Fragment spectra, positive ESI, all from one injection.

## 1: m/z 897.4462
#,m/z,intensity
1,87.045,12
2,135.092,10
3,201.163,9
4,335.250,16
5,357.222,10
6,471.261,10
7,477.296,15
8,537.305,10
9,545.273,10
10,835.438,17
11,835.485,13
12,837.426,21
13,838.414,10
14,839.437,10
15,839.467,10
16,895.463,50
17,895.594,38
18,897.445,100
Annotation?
Best ion formula, uncertain: C43H70NaO18+. A better scan would help confirm this. RT 6.8 min.

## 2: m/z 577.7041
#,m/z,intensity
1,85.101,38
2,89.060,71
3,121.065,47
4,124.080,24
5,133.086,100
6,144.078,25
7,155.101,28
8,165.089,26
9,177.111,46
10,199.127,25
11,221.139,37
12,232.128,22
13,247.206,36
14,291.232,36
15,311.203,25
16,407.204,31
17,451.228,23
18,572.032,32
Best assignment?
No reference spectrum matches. No formula scored well. By mass alone: 89.060 C4H9O2+, 85.101 C6H13+. Possible markers: 89.060 (polyethylene glycol unit). RT 6.3 min.

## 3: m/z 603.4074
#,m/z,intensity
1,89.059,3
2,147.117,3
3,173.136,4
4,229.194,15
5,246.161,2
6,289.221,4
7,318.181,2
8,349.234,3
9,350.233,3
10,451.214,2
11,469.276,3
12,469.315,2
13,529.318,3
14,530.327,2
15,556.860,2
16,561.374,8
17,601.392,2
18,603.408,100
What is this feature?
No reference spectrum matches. No formula scored well. By mass alone: 147.117 C11H15+, 89.059 C4H9O2+. Possible markers: 89.059 (polyethylene glycol unit). RT 6.0 min.

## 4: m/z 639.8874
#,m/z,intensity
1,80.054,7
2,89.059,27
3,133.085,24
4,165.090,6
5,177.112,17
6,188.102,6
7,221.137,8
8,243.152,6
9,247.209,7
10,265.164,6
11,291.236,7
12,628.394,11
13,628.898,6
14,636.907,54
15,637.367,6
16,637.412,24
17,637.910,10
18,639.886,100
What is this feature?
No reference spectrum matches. No formula scored well. By mass alone: 89.059 C4H9O2+. Possible markers: 89.059 (polyethylene glycol unit). RT 6.3 min.

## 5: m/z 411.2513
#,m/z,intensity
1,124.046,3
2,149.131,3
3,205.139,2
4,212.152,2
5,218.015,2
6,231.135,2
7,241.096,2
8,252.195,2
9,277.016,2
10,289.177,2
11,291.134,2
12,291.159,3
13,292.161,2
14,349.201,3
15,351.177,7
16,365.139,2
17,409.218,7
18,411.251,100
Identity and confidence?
Best ion formula, uncertain: C24H36NaO4+. A better scan would help confirm this. RT 5.3 min.

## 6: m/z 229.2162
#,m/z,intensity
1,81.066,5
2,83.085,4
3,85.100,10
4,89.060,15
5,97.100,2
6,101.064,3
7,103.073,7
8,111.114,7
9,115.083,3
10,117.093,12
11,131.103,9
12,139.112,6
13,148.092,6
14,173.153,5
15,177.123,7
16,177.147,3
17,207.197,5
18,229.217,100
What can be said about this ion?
Ion C14H29O2+, likely [M+H]+ of C14H28O2; structure open. RT 7.0 min.

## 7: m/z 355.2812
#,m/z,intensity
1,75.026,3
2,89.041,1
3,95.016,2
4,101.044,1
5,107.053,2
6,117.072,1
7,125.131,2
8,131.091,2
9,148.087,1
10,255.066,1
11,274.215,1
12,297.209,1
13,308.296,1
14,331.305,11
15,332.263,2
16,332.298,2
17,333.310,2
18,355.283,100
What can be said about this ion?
Best ion formula, uncertain: C19H40NaO4+. Another ion of the same compound would help confirm this. RT 7.1 min.

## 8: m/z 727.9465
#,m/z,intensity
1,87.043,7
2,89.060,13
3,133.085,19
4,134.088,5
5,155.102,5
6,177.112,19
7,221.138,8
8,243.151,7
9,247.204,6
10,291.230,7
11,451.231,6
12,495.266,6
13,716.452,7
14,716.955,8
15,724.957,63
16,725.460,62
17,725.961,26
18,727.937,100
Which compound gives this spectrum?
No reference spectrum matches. No formula scored well. By mass alone: 89.060 C4H9O2+, 87.043 C4H7O2+. Possible markers: 89.060 (polyethylene glycol unit). RT 6.3 min.

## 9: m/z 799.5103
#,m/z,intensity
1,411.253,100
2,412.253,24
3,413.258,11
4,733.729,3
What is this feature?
Best ion formula, uncertain: C48H72NaO8+. A better scan would help confirm this. RT 5.3 min.
Fragment ions: 411.253 = C26H35O4+

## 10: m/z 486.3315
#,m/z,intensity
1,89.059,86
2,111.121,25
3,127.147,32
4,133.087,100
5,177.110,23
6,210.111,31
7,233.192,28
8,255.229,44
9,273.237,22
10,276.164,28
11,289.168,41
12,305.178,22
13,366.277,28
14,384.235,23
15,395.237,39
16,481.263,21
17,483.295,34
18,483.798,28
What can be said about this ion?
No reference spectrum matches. No formula scored well. By mass alone: 127.147 C9H19+, 89.059 C4H9O2+. Possible markers: 89.059 (polyethylene glycol unit). RT 6.8 min.

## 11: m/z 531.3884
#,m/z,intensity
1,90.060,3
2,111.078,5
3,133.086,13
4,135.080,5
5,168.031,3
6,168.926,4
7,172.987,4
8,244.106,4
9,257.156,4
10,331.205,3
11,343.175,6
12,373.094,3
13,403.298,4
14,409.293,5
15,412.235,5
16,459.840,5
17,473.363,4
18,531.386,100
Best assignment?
Best ion formula, uncertain: C27H56NaO8+. Another ion of the same compound would help confirm this. RT 6.8 min.

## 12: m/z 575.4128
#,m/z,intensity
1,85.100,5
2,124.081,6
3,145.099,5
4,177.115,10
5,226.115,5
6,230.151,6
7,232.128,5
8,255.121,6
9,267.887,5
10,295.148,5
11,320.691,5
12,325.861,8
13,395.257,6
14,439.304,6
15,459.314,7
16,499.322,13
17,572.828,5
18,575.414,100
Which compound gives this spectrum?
Composition C29H60NaO9+; not identified further. Another ion of the same compound would help confirm this. RT 6.8 min.

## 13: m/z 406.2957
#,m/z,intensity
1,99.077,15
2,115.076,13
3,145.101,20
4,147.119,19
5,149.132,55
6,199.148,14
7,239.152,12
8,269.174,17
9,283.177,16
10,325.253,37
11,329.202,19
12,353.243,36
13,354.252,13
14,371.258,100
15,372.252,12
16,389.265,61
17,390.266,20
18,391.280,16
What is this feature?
Tentatively 3,12-Diketocholanic acid, CC(CCC(=O)O)C1CCC2C3CCC4CC(=O)CCC4(C)C3CC(=O)C12C (C24H36O4, [M+NH4]+). Class: Steroids and steroid derivatives. RT 5.3 min.
Fragment ions: 145.101 = C11H13+; 149.132 = C11H17+; 199.148 = C15H19+; 239.152 = C13H21NO3+•; 269.174 = C15H25O4+ loss of C9H15N; 283.177 = C15H25NO4+•; 325.253 = C23H33O+ loss of CH7NO3; 354.252 = C24H34O2+•; 371.258 = C24H35O3+ loss of H2O + NH3; 372.252 = C23H34NO3+ loss of CH6O
Chance of each structure for C24H36O4 [M+NH4]+: 58% 3,12-Diketocholanic acid, CC(CCC(=O)O)C1CCC2C3CCC4CC(=O)CCC4(C)C3CC(=O)C12C; 5% 7,12-Dioxo-5beta-cholan-24-oic acid, CC(CCC(=O)O)C1CCC2C3C(=O)CC4CCCCC4(C)C3CC(=O)C12C; 4% 3,7-Diketocholanic acid, CC(CCC(=O)O)C1CCC2C3C(=O)CC4CC(=O)CCC4(C)C3CCC12C; 33% none of these

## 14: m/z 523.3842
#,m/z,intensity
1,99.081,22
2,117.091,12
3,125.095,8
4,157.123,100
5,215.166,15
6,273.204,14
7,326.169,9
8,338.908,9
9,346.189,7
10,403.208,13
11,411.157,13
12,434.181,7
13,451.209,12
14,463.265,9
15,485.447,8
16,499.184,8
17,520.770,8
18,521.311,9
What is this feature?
Composition C27H55O9+; not identified further. RT 5.8 min.

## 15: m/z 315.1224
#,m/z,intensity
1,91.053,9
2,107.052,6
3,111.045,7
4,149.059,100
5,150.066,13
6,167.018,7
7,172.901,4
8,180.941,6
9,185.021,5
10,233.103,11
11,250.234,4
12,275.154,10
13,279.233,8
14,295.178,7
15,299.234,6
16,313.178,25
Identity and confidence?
Ion C18H19O5+, likely [M+H]+ of C18H18O5; structure open. RT 5.5 min.
Fragment ions: 149.059 = C9H9O2+ loss of C9H10O3

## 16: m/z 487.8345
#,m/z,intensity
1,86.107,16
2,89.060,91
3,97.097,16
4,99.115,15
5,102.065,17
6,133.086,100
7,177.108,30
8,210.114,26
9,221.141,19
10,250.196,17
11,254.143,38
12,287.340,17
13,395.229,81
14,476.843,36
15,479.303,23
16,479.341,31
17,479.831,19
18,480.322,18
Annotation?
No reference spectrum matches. No formula scored well. By mass alone: 102.065 C3H8N3O+, 89.060 C4H9O2+. Possible markers: 89.060 (polyethylene glycol unit). RT 6.6 min.

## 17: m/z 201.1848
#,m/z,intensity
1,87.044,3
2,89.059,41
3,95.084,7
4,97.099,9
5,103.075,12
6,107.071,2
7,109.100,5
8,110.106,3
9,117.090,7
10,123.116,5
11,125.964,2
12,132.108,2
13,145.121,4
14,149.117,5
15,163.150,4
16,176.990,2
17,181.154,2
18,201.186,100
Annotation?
Ion C12H25O2+, likely [M+H]+ of C12H24O2; structure open. RT 6.4 min.
Fragment ions: 87.044 = C4H7O2+ loss of C8H18; 95.084 = C7H11+ loss of C5H14O2; 103.075 = C5H11O2+ loss of C7H14; 117.090 = C6H13O2+ loss of C6H12; 123.116 = C9H15+ loss of C3H10O2; 145.121 = C8H17O2+ loss of C4H8; 201.186 = C12H25O2+ (precursor)
Chance of each structure for C12H24O2 [M+H]+: 32% Decyl acetate, CCCCCCCCCCOC(C)=O; 18% Dodecanoic acid, CCCCCCCCCCCC(=O)O; 9% Octyl butyrate, CCCCCCCCOC(=O)CCC; 41% none of these

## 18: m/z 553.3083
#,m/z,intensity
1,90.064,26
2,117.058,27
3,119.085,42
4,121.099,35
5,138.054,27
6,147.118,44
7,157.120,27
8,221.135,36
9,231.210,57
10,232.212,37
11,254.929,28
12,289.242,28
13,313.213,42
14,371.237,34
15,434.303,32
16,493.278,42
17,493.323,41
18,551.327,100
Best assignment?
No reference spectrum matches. No formula scored well. By mass alone: 119.085 C9H11+. RT 6.7 min.

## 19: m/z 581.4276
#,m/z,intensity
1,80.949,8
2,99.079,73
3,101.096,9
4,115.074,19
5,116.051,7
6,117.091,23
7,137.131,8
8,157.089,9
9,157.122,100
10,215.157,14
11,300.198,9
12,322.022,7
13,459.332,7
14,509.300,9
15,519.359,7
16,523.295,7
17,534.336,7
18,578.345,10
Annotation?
Ion C30H61O10+, likely [M+H]+ of C30H60O10; structure open. Class: Organooxygen compounds. A better scan would help confirm this. RT 6.0 min.
Fragment ions: 101.096 = C6H13O+; 117.091 = C6H13O2+; 157.122 = C9H17O2+
Chance of each structure: 10% C=CCOCC(C)OCC(C)OCC(C)OCC(C)OCC(C)OCC(C)OCC(C)OCC(C)OCC(C)O as [M+H]+ (in silico); 3% C=CCOC(C)COC(C)COC(C)COC(C)COC(C)COC(C)COC(C)COC(C)COC(C)CO as [M+H]+ (in silico); 3% PPG (10), CC(O)COC(C)COC(C)COC(C)COC(C)COC(C)COC(C)COC(C)COC(C)COC(C)CO as [M+H-H2O]+; 84% none of these

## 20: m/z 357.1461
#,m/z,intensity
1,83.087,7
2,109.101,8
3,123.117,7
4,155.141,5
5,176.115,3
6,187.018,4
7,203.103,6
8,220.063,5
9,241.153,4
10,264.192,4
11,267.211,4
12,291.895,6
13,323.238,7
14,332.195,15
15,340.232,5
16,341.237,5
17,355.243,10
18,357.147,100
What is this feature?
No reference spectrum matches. No formula scored well. By mass alone: 123.117 C9H15+, 109.101 C8H13+. RT 5.3 min.

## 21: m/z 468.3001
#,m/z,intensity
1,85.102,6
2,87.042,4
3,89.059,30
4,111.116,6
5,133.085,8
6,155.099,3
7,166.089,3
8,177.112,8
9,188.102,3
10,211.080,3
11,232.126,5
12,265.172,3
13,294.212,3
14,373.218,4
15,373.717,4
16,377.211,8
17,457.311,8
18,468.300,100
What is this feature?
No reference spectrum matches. No formula scored well. By mass alone: 89.059 C4H9O2+, 85.102 C6H13+. Possible markers: 89.059 (polyethylene glycol unit). RT 6.6 min.

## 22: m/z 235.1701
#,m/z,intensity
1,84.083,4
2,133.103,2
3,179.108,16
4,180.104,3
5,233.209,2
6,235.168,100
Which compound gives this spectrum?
Composition C15H23O2+; not identified further. A better scan would help confirm this. RT 6.0 min.

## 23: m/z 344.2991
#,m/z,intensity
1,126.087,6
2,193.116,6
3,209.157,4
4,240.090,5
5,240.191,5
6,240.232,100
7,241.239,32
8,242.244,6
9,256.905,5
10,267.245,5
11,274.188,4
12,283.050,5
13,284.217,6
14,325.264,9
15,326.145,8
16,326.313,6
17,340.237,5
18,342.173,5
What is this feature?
Best ion formula, uncertain: C19H39N2O3+. The selected precursor is its M+1 isotope peak. RT 4.8 min.

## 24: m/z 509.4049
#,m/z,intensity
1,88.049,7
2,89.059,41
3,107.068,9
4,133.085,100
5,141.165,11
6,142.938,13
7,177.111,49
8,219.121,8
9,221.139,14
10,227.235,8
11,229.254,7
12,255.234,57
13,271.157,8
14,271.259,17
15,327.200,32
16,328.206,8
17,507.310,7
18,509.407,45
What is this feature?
Ion C27H57O8+, likely [M+H]+ of C27H56O8; structure open. Class: Organooxygen compounds. RT 7.0 min.
Fragment ions: 219.121 = C10H19O5+; 227.235 = C15H31O+; 327.200 = C14H31O8+ loss of C13H26; 509.407 = C27H57O8+ (precursor)
Chance of each structure for C27H56O8 [M+H]+: 20% CCCCCCCCCCCCCOCCOCCOCCOCCOCCOCCOCCO; 5% CC(C)CCCCCCCCCCOCCOCCOCCOCCOCCOCCOCCO; 75% none of these

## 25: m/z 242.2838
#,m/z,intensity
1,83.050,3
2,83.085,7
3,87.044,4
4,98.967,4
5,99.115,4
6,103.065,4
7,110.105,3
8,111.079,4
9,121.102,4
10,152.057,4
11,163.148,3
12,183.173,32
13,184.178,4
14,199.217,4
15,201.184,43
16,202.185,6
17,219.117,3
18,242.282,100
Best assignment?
Best ion formula, uncertain: C16H36N+. RT 6.4 min.

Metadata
Sample origin: Homo sapiens
MS platform: maXis
Study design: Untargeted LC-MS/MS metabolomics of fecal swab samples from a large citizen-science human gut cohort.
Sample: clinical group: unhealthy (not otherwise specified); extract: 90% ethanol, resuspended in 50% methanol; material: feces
Study: AmericanGut3K dataset
Tags: Fecal
MassIVE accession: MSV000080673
